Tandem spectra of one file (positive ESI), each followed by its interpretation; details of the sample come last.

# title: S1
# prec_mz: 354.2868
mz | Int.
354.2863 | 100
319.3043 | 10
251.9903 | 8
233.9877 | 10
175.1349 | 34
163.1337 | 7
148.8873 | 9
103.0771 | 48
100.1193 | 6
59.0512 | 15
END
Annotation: Fragments with one fitting formula: 163.1337 C8H19O3+. It comes off at 3.6 min.

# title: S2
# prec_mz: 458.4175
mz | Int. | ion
458.4187 | 100 | precursor
441.3947 | 6 | C27H53O4+
441.3111 | 2 | 
423.3876 | 1 | 
338.9746 | 1 | 
325.3110 | 16 | C21H41O2+
174.1490 | 12 | C9H20NO2+
156.1396 | 3 | C9H18NO+
116.1074 | 1 | C6H14NO+
98.0959 | 1 | C6H12N+
END
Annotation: Ion formula probably C27H56NO4+. A better scan would help confirm this. It comes off at 5.3 min.

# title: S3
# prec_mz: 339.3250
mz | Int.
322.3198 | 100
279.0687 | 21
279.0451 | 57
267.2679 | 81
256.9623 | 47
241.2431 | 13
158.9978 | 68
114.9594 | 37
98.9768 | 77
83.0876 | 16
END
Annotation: Ion formula probably C22H43O2+. It comes off at 5.0 min.

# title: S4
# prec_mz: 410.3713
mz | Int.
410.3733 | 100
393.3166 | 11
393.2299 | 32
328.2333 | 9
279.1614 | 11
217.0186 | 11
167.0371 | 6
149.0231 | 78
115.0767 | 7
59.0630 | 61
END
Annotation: Fragments with one fitting formula: 115.0767 C6H11O2+. It comes off at 2.5 min.

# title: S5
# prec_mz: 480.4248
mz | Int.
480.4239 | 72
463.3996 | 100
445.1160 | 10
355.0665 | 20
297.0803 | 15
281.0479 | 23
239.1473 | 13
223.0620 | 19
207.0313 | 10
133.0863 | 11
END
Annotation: Precursor loses NH3 to 463.3996. It comes off at 3.7 min.

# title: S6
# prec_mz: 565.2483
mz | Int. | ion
565.2448 | 100 | precursor
509.1832 | 78 | C25H35O7P2+
453.1190 | 22 | 
397.0572 | 5 | 
335.1771 | 7 | 
279.1135 | 11 | 
271.2037 | 5 | C19H27O+
241.0628 | 2 | 
223.0515 | 22 | 
215.1414 | 4 | 
END
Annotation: Ion formula probably C29H43O7P2+. It comes off at 4.8 min.

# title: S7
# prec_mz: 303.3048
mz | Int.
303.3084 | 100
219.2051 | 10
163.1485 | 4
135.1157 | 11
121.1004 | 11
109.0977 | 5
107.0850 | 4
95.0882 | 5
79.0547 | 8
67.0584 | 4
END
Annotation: Fragments with one fitting formula: 163.1485 C12H19+, 79.0547 C6H7+. It comes off at 4.6 min.

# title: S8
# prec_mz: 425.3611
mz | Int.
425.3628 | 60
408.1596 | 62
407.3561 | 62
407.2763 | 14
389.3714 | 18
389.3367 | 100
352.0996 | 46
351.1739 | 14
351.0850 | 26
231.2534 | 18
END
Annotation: Ion formula probably C26H49O4+. It comes off at 0.9 min.

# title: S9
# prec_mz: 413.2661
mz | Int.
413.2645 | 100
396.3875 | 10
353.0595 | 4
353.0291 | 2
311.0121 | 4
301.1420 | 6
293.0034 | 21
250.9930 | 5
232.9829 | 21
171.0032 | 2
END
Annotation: Ion formula probably C24H38NaO4+. It comes off at 3.8 min.

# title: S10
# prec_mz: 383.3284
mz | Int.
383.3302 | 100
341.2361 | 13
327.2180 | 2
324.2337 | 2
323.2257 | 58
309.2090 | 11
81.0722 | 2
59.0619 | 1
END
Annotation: Ion formula probably C27H43O+. This spectrum alone may not be enough to confirm it. It comes off at 3.2 min.

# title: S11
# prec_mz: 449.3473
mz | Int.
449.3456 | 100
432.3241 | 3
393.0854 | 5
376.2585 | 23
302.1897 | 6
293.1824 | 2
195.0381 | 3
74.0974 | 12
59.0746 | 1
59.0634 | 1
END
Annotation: Formula candidates: C25H45N4O3+ 0.77. If right, neutral C25H44N4O3, [M+H]+. If C25H45N4O3+: fragment formulas: 432.3241 C25H42N3O3+, 376.2585 C21H34N3O3+, 74.0974 C4H12N+. Precursor loses NH3 to 432.3241. It comes off at 0.6 min.

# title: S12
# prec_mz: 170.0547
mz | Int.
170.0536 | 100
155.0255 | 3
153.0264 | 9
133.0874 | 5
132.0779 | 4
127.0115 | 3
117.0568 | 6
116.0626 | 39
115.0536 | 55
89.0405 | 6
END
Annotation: Ion formula probably C9H11ClN+. The selected precursor is its M+2 isotope peak. It comes off at 0.5 min.

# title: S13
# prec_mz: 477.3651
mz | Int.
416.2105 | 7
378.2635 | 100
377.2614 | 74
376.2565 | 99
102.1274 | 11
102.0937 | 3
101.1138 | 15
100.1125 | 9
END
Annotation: Fragments with one fitting formula: 102.1274 C6H16N+, 100.1125 C6H14N+. It comes off at 0.6 min.

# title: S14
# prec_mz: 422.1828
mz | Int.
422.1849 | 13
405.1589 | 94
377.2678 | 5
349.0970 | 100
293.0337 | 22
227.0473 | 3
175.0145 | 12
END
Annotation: Precursor loses NH3 to 405.1589. It comes off at 1.0 min.

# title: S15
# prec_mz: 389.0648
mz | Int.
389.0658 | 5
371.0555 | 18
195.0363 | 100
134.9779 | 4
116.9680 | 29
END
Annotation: The ion at 195.0363 would be the monomer if this is a proton-bound dimer. Formula candidates: C13H18N4O6PS+ 0.11. Precursor loses H2O to 371.0555. It comes off at 5.2 min.

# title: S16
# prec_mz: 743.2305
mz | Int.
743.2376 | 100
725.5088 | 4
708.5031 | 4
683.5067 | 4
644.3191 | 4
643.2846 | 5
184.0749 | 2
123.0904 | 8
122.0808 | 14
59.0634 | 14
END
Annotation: Fragments with one fitting formula: 122.0808 C4H12NO3+. It comes off at 4.9 min.

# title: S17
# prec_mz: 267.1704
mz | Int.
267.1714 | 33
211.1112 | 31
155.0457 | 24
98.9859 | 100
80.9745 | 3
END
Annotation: Best structure, with high confidence: Tributyl phosphate, CCCCOP(=O)(OCCCC)OCCCC (C12H27O4P, [M+H]+). Some main peaks are unassigned, so the spectrum may be mixed. It comes off at 1.2 min.

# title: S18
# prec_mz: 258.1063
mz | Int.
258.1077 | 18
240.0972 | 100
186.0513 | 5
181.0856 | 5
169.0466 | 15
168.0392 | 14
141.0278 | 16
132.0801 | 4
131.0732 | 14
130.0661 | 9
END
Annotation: Formula candidates: C10H16N3O5+ 0.84. If right, neutral C10H15N3O5, [M+H]+. If C10H16N3O5+: peaks explained: 240.0972 C10H14N3O4+, 186.0513 C6H8N3O4+, 168.0392 C6H6N3O3+, 132.0801 C9H10N+, 130.0661 C9H8N+. Precursor loses H2O to 240.0972. It comes off at 0.6 min.

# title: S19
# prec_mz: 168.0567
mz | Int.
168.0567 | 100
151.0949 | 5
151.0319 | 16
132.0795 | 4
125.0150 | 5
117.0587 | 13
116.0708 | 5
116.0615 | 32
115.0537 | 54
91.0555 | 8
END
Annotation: Formula candidates: C9H11ClN+ 0.41. Precursor loses NH3 to 151.0319. Fragments with one fitting formula: 91.0555 C7H7+. It comes off at 0.5 min.

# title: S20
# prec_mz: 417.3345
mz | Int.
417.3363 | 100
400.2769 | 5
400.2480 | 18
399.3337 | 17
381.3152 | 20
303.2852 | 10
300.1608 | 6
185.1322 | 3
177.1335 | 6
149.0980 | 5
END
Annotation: Ion formula probably C27H45O3+. It comes off at 1.3 min.

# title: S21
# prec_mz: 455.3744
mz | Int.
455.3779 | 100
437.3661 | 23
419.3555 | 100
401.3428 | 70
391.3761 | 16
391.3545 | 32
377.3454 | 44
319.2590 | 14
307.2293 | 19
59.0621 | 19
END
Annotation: Precursor loses H2O to 437.3661, 2 H2O to 419.3555. It comes off at 1.3 min.

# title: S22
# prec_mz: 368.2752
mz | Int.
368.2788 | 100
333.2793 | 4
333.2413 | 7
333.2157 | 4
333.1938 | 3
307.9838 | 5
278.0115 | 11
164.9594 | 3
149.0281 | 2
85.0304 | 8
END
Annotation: Precursor loses H2O + NH3 to 333.2413. It comes off at 0.8 min.

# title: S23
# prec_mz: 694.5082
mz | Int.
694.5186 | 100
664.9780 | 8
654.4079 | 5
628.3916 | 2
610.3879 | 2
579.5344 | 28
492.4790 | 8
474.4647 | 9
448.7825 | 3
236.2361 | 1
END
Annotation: Formula candidates: C40H73NO6P+ 0.09. It comes off at 5.2 min.

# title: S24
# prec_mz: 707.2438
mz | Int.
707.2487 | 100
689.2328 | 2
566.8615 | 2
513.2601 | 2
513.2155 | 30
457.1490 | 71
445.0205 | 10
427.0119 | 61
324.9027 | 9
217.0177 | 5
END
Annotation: Unassigned. It comes off at 2.0 min.

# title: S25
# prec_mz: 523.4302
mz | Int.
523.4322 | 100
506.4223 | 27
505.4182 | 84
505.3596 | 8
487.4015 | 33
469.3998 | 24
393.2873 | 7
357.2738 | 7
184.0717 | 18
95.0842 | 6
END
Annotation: Precursor loses 3 H2O to 469.3998. It comes off at 2.9 min.

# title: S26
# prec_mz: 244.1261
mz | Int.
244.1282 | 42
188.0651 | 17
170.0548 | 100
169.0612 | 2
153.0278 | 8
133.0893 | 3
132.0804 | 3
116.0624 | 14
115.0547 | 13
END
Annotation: Ion formula probably C13H21ClNO+. The selected precursor is its M+2 isotope peak. It comes off at 0.5 min.

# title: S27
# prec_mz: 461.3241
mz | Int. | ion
461.3206 | 100 | precursor
443.3643 | 5 | 
419.3644 | 7 | 
417.3311 | 34 | C25H46NaO3+
235.1354 | 2 | 
195.0343 | 1 | 
59.0666 | 1 | 
END
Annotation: Ion C26H46NaO5+, likely [M+Na]+ of C26H46O5; structure open. This ion alone may not settle the call. It comes off at 4.1 min.

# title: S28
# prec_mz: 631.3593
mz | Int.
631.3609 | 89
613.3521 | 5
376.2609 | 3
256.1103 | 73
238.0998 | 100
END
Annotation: Formula candidates: C39H51O7+ 0.59. If right, neutral C39H50O7, [M+H]+. It comes off at 0.6 min.

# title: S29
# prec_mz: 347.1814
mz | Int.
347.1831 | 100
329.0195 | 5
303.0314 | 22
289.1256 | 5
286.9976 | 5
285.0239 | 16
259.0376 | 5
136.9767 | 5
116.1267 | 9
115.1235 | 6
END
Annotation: Fragments with one fitting formula: 115.1235 C6H15N2+. It comes off at 0.5 min.

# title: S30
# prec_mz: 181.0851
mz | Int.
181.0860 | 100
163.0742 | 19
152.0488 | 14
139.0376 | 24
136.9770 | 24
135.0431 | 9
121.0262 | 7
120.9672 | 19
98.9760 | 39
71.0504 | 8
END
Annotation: Ion formula C10H13O3+; adduct and structure open. Possibly formed in the source. It comes off at 0.5 min.

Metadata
Organism: Homo sapiens
Sample metadata: method: positive mode QTOF; clinical group: bipolar disorder (type I); material: fasted plasma
Project: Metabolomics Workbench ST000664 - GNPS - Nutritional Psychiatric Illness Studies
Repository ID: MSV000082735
